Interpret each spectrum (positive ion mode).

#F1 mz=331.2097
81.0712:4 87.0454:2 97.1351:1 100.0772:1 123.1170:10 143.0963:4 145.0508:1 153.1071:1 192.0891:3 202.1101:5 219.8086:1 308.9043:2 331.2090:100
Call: Ion formula probably C15H32NaO6+. Another ion of the same compound would help confirm this. Elutes at 2.8 min.

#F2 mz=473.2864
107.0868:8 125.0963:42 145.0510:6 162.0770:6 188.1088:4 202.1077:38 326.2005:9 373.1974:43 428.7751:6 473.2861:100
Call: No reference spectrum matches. Formula candidates: C23H41N2O8+ 0.26. Small ions: 107.0868 C8H11+. Elutes at 2.9 min.

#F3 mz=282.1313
81.0710:4[C6H9+] 89.0610:8[C4H9O2+] 101.0602:70[C5H9O2+] 110.0163:4 123.1183:7[C9H15+] 186.1125:100[C9H16NO3+] 187.1177:7 200.1302:5 200.2053:4 202.1100:16 208.0957:5[C9H15NNaO3+] 216.1019:4 261.0452:6
Call: Ion formula probably C12H21NNaO5+. Another ion of the same compound would help confirm this. (p = 0.86). Elutes at 2.9 min.

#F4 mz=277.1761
86.0606:3 87.0446:52[C4H7O2+] 158.0833:8 172.0968:100[C8H14NO3+] 173.1004:11
Call: Ion formula probably C12H25N2O5+. (p = 0.90). Elutes at 2.9 min.

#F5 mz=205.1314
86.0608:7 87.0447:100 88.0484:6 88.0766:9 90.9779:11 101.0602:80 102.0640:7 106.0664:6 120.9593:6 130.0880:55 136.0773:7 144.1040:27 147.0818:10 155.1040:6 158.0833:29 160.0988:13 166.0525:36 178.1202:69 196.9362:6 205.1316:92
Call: The ion is C10H18N2NaO+. A better scan would help confirm this. Some main peaks are unassigned, so the spectrum may be mixed. Elutes at 3.0 min.

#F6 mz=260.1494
83.0501:4[C5H7O+] 87.0446:84[C4H7O2+] 90.9782:16 100.0770:3 101.0602:100[C5H9O2+] 102.0645:5 111.0453:4 135.9378:3 144.1033:4 155.0723:28 173.0827:5 186.1126:84[C9H16NO3+] 187.1179:5 200.1285:34[C10H18NO3+] 243.8585:4
Call: Ion formula probably C12H22NO5+. Another ion of the same compound would help confirm this. (p = 0.87). Elutes at 3.0 min.

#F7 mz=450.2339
81.0714:5 102.0919:6 105.9932:7 109.0796:7 111.0455:7[C6H7O2+] 113.0721:6 145.8788:7 155.0725:99 173.0826:15 217.1093:12[C13H15NO2+•] 226.1006:7 327.2835:7 389.1866:8 433.2061:100[C20H33O10+] 434.2169:23[C20H34O10+•]
Call: Tentatively 1,4,7,14,17,20-hexaoxacyclohexacosane-8,13,21,26-tetrone, O=C1CCCCC(=O)OCCOCCOC(=O)CCCCC(=O)OCCOCCO1 (C20H32O10, [M+NH4]+). Likely class: Carboxylic acids and derivatives. A better scan would help confirm this. (p = 0.67). Elutes at 3.0 min.
Structure candidates for C20H32O10 [M+NH4]+, most likely first: 1,4,7,14,17,20-hexaoxacyclohexacosane-8,13,21,26-tetrone, O=C1CCCCC(=O)OCCOCCOC(=O)CCCCC(=O)OCCOCCO1: 0.67; other: 0.33

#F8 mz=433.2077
83.0503:5[C5H7O+] 111.0444:16[C6H7O2+] 127.0766:4 129.0564:5 155.0703:100[C8H11O3+] 156.0739:11 173.0811:19[C8H13O4+] 217.1072:16[C10H17O5+] 389.1883:8 433.2069:37[precursor]
Call: Tentatively 1,4,7,14,17,20-hexaoxacyclohexacosane-8,13,21,26-tetrone, O=C1CCCCC(=O)OCCOCCOC(=O)CCCCC(=O)OCCOCCO1 (C20H32O10, [M+H]+). Likely class: Carboxylic acids and derivatives. (p = 0.65). Elutes at 3.0 min.
Structure candidates for C20H32O10 [M+H]+, most likely first: 1,4,7,14,17,20-hexaoxacyclohexacosane-8,13,21,26-tetrone, O=C1CCCCC(=O)OCCOCCOC(=O)CCCCC(=O)OCCOCCO1: 0.65; other: 0.35

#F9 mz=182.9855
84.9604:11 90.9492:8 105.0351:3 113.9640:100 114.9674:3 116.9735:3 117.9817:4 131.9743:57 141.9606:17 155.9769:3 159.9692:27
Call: Reads as inorganic or metal-containing ion. (p = 0.80). Elutes at 3.0 min.

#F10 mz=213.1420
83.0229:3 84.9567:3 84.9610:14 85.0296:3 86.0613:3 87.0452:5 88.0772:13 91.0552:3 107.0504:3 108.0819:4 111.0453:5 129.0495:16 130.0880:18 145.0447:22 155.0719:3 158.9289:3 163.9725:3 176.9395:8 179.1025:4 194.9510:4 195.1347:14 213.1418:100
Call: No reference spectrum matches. Formula: undetermined. Small ions: 108.0819 C7H10N+. Elutes at 3.1 min.

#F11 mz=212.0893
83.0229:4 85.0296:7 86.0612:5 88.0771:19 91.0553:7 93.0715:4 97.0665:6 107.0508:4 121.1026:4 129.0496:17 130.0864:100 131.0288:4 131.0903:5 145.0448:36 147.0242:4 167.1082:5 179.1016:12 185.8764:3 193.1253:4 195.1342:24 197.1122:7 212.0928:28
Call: Ion formula probably C8H15NNaO4+. Elutes at 3.1 min.

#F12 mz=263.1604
86.0616:7 87.0456:18 113.0612:5 158.0835:100[C10H10N2+•] 159.0852:8 172.0994:21[C11H12N2+•]
Call: Ion formula probably C11H23N2O5+. Another ion of the same compound would help confirm this. (p = 0.87). Elutes at 3.1 min.

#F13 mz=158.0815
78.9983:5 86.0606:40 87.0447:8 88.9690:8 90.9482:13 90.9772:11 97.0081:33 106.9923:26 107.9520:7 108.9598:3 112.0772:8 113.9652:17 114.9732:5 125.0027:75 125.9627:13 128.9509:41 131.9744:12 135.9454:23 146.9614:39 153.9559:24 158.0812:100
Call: The ion is C7H12NO3+. Another ion of the same compound would help confirm this. Some main peaks are unassigned, so the spectrum may be mixed. Elutes at 3.2 min.

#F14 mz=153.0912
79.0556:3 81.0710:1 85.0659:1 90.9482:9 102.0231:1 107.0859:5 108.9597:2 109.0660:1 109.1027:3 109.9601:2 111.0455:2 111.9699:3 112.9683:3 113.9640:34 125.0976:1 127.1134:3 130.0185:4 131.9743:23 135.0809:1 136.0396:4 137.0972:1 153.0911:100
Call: Ion formula probably C9H13O2+. Elutes at 3.2 min.

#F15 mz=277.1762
87.0446:56[C4H7O2+] 158.0834:5 172.0968:100[C8H14NO3+] 173.1005:10
Call: Ion formula probably C12H25N2O5+. (p = 0.90). Elutes at 3.3 min.

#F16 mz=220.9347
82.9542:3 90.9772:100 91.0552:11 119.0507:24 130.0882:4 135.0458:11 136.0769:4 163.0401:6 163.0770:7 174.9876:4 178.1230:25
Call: Reads as inorganic or metal-containing ion. A better scan would help confirm this. (p = 0.78). Elutes at 3.3 min.

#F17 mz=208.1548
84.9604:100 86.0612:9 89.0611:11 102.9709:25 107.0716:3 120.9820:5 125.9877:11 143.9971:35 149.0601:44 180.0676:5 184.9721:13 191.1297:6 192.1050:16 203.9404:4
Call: Ion formula probably C9H22NO4+. Another ion of the same compound would help confirm this. Some main peaks are unassigned, so the spectrum may be mixed. Elutes at 3.3 min.

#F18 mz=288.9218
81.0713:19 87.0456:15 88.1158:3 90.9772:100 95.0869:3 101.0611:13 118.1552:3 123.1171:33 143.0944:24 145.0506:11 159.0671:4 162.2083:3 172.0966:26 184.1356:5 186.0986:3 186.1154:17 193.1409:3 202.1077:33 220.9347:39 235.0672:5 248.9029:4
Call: Reads as inorganic or metal-containing ion. A better scan would help confirm this. (p = 0.78). Elutes at 3.3 min.

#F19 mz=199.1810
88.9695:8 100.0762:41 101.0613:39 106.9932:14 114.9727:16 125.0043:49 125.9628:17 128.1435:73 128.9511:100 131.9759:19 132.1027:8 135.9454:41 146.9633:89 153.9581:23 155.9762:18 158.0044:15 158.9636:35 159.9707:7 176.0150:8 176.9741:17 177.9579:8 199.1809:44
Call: Ion formula probably C11H23N2O+. The call may need more than this one scan. Some main peaks are unassigned, so the spectrum may be mixed. Elutes at 3.4 min.

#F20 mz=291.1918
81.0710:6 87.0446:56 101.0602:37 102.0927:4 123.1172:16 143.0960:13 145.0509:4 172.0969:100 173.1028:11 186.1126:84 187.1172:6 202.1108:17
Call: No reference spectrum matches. Formula candidates: C13H27N2O5+ 0.25. Small ions: 123.1172 C9H15+, 87.0446 C4H7O2+, 81.0710 C6H9+. Elutes at 3.4 min.

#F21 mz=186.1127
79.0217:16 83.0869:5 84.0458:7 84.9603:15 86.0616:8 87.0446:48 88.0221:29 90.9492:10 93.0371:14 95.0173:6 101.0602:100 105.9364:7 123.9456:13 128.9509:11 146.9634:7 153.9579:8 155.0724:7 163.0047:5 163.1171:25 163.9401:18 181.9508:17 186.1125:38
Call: Ion formula probably C9H16NO3+. Elutes at 3.4 min.

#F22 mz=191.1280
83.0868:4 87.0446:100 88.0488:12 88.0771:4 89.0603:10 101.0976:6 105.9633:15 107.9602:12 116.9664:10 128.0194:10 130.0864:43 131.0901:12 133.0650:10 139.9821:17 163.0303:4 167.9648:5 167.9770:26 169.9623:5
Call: Ion C9H19O4+, likely [M+H]+ of C9H18O4; structure open. Some main peaks are unassigned, so the spectrum may be mixed. Elutes at 3.5 min.

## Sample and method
Acquired on: Q-Exactive
This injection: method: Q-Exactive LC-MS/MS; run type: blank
Study: 3D-Maize I
Accession: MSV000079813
